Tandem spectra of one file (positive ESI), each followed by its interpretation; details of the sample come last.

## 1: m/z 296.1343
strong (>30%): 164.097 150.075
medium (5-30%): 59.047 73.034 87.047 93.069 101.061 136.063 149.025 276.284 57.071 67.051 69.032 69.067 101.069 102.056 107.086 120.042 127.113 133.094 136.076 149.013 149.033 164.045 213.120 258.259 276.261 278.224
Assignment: Best ion formula, uncertain: C12H18N5O4+. Some main peaks are unassigned, so the spectrum may be mixed. tR 75 s.

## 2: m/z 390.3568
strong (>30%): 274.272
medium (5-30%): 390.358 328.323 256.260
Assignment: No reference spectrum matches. Formula candidates: C22H48NO4+, score 0.81. If C22H48NO4+: fragments: 328.323 C20H42NO2+, 274.272 C16H36NO2+. tR 76 s.

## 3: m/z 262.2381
strong (>30%): 200.203 [C12H26NO+ (C2H6O2 lost)] 88.075 [C4H10NO+ (C10H22O2 lost)] 262.235 [precursor]
medium (5-30%): 102.094 70.066 [C4H8N+ (C10H24O3 lost)] 244.230 57.071 [C4H9+] 214.225 43.056 71.083 170.079
weak (<5%): 244.217
Assignment: [M+H]+ of C14H31NO3; best candidate, uncertain: 2-[2-(2-hydroxyethoxy)ethyl-octylamino]ethanol, CCCCCCCCN(CCO)CCOCCO. Likely class: Organonitrogen compounds. tR 78 s.
Chance of each structure for C14H31NO3 [M+H]+: 2-[2-(2-hydroxyethoxy)ethyl-octylamino]ethanol, CCCCCCCCN(CCO)CCOCCO, p=0.69; something else, p=0.31

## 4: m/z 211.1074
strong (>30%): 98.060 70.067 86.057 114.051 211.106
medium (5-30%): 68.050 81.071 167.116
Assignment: Composition C10H15N2O3+; not identified further. A better scan would help confirm this. Some main peaks are unassigned, so the spectrum may be mixed. tR 82 s.

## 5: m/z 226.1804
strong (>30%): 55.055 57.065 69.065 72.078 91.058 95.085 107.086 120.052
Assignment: Composition C13H24NO2+; not identified further. A better scan would help confirm this. tR 82 s.

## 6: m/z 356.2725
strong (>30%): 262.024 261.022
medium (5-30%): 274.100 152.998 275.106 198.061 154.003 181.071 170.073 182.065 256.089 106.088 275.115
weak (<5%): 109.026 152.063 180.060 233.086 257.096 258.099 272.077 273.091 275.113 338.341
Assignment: Best ion formula, uncertain: C18H39NNaO4+. This ion alone may not settle the call. Some main peaks are unassigned, so the spectrum may be mixed. The spectrum may be mixed. tR 82 s.

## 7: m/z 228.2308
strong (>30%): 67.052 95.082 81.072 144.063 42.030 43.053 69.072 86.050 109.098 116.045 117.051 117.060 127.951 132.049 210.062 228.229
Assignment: Best ion formula, uncertain: C14H30NO+. A better scan would help confirm this. Some main peaks are unassigned, so the spectrum may be mixed. The spectrum may be mixed. tR 82 s.

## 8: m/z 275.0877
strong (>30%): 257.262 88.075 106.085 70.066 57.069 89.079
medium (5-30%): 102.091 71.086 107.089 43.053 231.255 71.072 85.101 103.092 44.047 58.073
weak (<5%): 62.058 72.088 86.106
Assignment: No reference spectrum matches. Formula: undetermined. Low-mass fragments fit 106.085 C4H12NO2+, 88.075 C4H10NO+, 85.101 C6H13+, 71.086 C5H11+, 70.066 C4H8N+, 57.069 C4H9+, 43.053 C3H7+. The spectrum may be mixed. tR 82 s.

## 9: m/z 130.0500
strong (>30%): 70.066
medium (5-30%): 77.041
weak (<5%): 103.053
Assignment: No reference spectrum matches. Formula: undetermined. Low-mass fragments fit 70.066 C4H8N+. The spectrum may be mixed. tR 83 s.

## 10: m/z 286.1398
strong (>30%): 154.099 215.104 [C9H15N2O4+ (C3H5NO lost)] 136.084
medium (5-30%): 57.070 [C4H9+] 62.061 [C2H8NO+] 243.082 257.100 43.054 [C3H7+] 72.081 [C4H10N+] 85.100 [C6H13+] 109.073 215.088 223.062 230.233 268.276 268.301
Assignment: Best ion formula, uncertain: C12H20N3O5+. This spectrum alone may not be enough to confirm it. tR 83 s.

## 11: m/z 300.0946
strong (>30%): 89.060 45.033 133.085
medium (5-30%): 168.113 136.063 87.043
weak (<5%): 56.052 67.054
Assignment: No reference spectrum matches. Formula: undetermined. Low-mass fragments fit 89.060 C4H9O2+, 87.043 C4H7O2+, 45.033 C2H5O+. The spectrum may be mixed. tR 83 s.

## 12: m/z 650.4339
strong (>30%): 184.073 [C5H15NO4P+]
medium (5-30%): 133.085
Assignment: Probably PC 25:1;O, C33H64NO9P, as [M+H]+. A better scan would help confirm this. tR 84 s.

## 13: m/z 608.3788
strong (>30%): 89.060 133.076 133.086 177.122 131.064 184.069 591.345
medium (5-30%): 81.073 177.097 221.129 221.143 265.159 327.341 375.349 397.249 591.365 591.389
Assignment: Likely HO-PEG13-OH, OCCOCCOCCOCCOCCOCCOCCOCCOCCOCCOCCOCCOCCO (C26H54O14, [M+NH4]+). tR 84 s.

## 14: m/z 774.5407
strong (>30%): 184.073 [C5H15NO4P+] 385.288 390.289
medium (5-30%): 390.255 185.094 [C6H18O4P+] 385.231 399.040 464.299 602.530 756.493
Assignment: Best ion formula, uncertain: C45H77NO7P+. The spectrum may be mixed. tR 84 s.

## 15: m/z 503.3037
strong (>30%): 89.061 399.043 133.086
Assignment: Best ion formula, uncertain: C22H47O12+. Some main peaks are unassigned, so the spectrum may be mixed. tR 85 s.

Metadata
Organism: Homo sapiens
MS platform: ABI Sciex 6600 TripleTOF
Strain: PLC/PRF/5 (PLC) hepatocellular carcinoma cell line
Material: Cultured cells
Genotype: circLARP2 knockout
This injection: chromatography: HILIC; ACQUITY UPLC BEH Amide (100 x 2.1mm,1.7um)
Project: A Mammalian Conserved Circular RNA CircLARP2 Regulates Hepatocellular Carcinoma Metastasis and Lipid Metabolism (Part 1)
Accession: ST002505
